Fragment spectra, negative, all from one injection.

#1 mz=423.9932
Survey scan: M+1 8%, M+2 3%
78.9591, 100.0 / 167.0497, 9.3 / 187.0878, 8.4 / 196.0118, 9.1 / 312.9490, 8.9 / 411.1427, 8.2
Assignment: Tentatively Cytidine 5'-diphosphate, N=c1ccn(C2OC(COP(=O)(O)OP(=O)(O)O)C(O)C2O)c(O)n1 (C9H15N3O11P2, [M+Na-2H]-). Another ion of the same compound would help confirm this. tR 14.1 min. CE 77.
Annotated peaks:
  78.9591: O3P-

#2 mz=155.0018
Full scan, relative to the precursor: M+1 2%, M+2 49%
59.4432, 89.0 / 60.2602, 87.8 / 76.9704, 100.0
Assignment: The ion is C3H7O5S-. This scan alone may not settle the call. tR 14.1 min. CE 77.

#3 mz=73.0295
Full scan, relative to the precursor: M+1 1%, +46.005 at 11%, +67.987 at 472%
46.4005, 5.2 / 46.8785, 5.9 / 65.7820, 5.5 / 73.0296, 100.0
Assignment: The ion is C3H5O2-. This scan alone may not settle the call. tR 14.1 min. CE 77.

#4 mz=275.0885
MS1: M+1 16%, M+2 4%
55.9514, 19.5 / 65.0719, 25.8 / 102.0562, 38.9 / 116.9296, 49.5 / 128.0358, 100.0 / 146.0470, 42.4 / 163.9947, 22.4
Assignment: The ion is C10H15N2O7-. Likely class: Carboxylic acids and derivatives. This scan alone may not settle the call. tR 14.1 min. CE 77.
Annotated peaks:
  102.0562: C4H8NO2- loss of C6H7NO5
  128.0358: C5H6NO3- loss of C5H9NO4
  146.0470: C5H8NO4- loss of C5H7NO3

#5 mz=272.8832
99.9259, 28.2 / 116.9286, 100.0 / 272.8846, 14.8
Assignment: Likely inorganic or metal-containing ion. tR 14.1 min. CE 77.

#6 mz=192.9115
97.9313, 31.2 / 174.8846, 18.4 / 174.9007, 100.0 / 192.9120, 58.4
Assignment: Likely inorganic or metal-containing ion. tR 14.1 min. CE 77.

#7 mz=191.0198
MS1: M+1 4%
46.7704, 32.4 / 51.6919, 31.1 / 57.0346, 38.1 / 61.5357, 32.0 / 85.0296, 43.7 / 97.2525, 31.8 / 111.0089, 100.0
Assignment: Tentatively Citric acid, O=C(O)CC(O)(CC(=O)O)C(=O)O or a related isomer (C6H8O7, [M-H]-). tR 14.1 min. CE 77.
Structure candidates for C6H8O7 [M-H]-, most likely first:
  Citric acid, O=C(O)CC(O)(CC(=O)O)C(=O)O (0.41)
  Glucaro-1,4-lactone, O=C1OC(C(O)C(=O)O)C(O)C1O (0.10)
  Isocitric acid, O=C(O)CC(C(=O)O)C(O)C(=O)O (0.04)
  none of these (0.45)
Annotated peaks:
  57.0346: C3H5O- loss of C3H2O6
  85.0296: C4H5O2- loss of C2H2O5
  111.0089: C5H3O3- loss of CH4O4

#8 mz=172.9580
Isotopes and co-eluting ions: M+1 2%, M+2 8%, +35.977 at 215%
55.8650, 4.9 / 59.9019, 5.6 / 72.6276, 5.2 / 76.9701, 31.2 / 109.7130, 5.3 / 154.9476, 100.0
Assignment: Ion formula probably C2H5O5S2-. This scan alone may not settle the call. tR 14.1 min. CE 77.
Annotated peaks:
  76.9701: CHO2S- loss of CH4O3S
  154.9476: C2H3O4S2- loss of H2O

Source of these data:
Organism or sample type: Escherichia coli
Acquired on: Thermo Orbitrap Exploris 240
This injection: material: bacterial cell pellet; time: 2 h; strain: clinical isolate; dose: 4x MIC
Project: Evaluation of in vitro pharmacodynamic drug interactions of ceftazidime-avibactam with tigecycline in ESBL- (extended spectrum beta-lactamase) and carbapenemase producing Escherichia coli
